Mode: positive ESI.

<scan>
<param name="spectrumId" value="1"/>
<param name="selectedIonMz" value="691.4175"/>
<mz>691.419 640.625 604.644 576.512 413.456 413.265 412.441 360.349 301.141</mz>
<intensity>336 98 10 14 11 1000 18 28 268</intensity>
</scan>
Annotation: Tentative composition C40H60NaO8+. Confidence 0.59. RT 9.2 min.

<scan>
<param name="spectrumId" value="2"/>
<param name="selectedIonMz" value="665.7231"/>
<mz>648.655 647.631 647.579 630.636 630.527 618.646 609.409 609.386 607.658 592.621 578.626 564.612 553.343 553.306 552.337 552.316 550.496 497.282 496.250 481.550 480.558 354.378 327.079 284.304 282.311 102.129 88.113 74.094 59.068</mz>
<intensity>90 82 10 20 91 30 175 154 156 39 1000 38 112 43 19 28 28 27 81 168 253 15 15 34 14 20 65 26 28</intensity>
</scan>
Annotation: Reads as inorganic or metal-containing ion. This scan alone may not settle the call. Confidence 0.76. RT 9.5 min.

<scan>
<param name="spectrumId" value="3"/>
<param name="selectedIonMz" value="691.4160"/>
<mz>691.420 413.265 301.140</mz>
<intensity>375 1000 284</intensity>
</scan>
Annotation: The ion is C40H60NaO8+. This scan alone may not settle the call. Confidence 0.92. RT 11.8 min.

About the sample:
Sample origin: Mus musculus
Time: 16 weeks of age
Material: dorsal root ganglia
Treatment: high-fat diet
Strain: C57BL/6
Dataset: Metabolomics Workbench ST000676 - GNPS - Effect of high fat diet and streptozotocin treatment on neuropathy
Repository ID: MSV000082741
